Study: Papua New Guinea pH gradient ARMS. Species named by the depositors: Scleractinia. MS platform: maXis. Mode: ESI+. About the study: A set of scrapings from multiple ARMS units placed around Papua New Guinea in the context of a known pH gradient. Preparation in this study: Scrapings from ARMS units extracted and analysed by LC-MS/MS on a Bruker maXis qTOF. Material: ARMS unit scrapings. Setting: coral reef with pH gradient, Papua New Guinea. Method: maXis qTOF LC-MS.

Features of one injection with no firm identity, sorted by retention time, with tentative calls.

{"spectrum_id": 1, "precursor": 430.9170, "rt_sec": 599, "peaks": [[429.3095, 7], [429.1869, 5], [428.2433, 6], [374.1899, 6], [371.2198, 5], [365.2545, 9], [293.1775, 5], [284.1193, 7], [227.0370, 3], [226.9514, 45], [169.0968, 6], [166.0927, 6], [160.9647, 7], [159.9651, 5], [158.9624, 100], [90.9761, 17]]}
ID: Reads as inorganic or metal-containing ion.

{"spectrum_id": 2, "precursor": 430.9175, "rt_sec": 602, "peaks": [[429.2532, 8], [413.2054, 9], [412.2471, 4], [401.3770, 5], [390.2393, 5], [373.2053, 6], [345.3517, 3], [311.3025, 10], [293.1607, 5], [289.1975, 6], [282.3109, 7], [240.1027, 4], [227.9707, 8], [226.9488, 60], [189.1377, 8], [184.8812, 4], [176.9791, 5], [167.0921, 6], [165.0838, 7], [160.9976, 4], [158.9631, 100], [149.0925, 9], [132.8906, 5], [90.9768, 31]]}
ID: Reads as inorganic or metal-containing ion. A better scan would help confirm this.

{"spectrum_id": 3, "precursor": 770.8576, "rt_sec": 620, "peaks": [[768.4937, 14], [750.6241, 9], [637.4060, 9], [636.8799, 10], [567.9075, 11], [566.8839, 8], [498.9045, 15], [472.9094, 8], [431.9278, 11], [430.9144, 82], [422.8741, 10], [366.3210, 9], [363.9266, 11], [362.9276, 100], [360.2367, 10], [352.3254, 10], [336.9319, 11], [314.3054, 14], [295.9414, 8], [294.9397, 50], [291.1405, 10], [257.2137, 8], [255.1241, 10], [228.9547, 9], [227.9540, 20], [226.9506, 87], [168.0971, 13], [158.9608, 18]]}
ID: Likely salt cluster ion: C11H7O18F6Na10+. A better scan would help confirm this.

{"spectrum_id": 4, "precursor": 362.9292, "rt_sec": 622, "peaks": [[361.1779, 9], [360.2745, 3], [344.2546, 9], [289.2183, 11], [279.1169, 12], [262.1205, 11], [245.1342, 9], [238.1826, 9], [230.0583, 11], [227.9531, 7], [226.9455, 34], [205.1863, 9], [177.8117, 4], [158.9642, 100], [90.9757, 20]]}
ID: Reads as inorganic or metal-containing ion.

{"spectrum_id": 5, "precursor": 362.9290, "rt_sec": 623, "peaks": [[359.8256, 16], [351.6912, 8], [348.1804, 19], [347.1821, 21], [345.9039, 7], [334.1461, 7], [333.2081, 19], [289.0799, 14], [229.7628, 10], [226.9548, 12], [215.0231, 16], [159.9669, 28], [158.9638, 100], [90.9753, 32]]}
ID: Reads as inorganic or metal-containing ion. A better scan would help confirm this.

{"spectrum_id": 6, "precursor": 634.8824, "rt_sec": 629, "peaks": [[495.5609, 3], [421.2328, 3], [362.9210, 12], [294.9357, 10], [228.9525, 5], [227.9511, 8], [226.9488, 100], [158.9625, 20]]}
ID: Reads as inorganic or metal-containing ion. A better scan would help confirm this.

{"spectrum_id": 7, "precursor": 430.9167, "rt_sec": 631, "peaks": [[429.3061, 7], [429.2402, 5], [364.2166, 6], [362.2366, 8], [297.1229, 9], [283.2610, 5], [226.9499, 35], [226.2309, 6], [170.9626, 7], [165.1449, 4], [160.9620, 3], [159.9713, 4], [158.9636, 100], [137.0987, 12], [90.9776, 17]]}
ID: Reads as inorganic or metal-containing ion.

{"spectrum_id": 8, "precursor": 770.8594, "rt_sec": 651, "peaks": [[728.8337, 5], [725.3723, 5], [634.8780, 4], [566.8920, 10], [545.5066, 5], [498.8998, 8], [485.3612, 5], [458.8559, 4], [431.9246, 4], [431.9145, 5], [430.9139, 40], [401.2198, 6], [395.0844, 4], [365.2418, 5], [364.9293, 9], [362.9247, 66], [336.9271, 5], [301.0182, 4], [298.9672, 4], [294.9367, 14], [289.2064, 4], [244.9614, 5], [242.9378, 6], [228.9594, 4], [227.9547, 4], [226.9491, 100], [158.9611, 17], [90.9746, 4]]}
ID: Likely salt cluster ion: C11H7O18F6Na10+. A better scan would help confirm this.

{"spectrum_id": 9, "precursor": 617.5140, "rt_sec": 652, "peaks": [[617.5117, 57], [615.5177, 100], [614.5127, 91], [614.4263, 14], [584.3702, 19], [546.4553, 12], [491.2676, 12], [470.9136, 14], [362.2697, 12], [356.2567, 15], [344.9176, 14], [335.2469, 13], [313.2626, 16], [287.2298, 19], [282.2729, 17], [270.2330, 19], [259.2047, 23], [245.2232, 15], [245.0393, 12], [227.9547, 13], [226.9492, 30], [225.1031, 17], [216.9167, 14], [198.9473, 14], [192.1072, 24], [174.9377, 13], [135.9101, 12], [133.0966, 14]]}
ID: Best ion formula, uncertain: C39H69O5+. Much of the strong signal is not assigned to this ion.

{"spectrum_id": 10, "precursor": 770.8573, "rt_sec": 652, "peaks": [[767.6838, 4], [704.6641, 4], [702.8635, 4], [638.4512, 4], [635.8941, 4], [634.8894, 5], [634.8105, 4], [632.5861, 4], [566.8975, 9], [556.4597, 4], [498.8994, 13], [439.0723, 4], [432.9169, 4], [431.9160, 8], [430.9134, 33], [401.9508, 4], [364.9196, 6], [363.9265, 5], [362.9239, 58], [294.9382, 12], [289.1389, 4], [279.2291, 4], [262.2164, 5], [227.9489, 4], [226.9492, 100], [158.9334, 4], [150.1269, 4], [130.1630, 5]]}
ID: Likely salt cluster ion: C11H7O18F6Na10+. A better scan would help confirm this.

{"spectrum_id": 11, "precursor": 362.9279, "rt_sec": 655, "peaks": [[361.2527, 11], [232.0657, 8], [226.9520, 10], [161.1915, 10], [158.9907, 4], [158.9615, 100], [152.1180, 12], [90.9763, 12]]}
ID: Likely salt cluster ion: C5H5O10Na6+.

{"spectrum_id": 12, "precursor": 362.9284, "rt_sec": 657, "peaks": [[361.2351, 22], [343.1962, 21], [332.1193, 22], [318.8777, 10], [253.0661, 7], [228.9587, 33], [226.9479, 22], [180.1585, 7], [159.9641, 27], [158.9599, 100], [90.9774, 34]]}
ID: Reads as inorganic or metal-containing ion.

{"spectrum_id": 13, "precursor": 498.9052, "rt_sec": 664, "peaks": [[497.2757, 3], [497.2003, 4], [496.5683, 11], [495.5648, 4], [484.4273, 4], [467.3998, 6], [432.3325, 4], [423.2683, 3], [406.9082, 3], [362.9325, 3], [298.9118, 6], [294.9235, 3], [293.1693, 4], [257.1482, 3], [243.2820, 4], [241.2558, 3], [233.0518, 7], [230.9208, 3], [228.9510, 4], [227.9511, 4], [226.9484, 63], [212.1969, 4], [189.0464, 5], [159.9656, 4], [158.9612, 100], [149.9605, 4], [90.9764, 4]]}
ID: Reads as inorganic or metal-containing ion.

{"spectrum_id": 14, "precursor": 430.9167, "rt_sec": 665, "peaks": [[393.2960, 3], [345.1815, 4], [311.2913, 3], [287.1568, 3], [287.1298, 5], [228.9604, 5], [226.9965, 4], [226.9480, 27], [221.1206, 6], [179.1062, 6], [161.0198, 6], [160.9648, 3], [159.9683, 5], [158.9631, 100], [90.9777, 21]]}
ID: Reads as inorganic or metal-containing ion.

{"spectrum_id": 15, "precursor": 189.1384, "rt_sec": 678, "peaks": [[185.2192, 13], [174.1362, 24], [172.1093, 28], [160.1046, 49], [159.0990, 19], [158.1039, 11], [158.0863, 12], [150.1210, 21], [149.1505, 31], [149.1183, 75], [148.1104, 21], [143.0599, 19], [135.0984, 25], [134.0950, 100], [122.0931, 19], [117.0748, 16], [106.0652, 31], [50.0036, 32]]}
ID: Ion C12H17N2+, likely [M+H]+ of C12H16N2; structure open.

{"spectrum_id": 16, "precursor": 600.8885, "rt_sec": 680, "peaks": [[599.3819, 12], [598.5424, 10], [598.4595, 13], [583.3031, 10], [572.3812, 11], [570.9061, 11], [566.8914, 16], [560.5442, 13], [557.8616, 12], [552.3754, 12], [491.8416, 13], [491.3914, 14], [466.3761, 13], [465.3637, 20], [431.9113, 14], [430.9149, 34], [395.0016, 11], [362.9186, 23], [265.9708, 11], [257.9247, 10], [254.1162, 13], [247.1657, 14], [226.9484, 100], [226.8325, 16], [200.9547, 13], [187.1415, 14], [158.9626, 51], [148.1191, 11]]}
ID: Reads as inorganic or metal-containing ion. A better scan would help confirm this.

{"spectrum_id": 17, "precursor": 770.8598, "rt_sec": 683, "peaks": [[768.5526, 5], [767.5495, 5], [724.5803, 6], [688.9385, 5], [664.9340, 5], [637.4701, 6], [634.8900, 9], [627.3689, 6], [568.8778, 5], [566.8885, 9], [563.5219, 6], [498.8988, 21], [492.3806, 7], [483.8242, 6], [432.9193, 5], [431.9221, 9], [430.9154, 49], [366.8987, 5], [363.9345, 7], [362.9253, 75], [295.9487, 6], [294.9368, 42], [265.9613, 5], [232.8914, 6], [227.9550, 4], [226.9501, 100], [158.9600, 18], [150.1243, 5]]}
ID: Likely salt cluster ion: C11H7O18F6Na10+. A better scan would help confirm this.

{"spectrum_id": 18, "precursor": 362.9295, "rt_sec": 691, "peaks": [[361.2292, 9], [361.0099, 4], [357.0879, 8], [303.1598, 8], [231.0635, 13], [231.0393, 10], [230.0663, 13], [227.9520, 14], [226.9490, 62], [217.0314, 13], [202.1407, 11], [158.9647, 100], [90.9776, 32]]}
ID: Reads as inorganic or metal-containing ion.

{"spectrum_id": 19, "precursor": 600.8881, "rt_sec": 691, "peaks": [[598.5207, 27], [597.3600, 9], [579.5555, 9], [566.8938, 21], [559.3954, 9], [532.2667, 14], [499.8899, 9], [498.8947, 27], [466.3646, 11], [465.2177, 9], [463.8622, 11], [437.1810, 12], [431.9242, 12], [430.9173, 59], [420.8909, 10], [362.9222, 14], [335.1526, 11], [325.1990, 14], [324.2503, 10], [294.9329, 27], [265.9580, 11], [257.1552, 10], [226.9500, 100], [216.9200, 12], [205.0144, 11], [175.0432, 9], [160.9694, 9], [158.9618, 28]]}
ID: Reads as inorganic or metal-containing ion. A better scan would help confirm this.
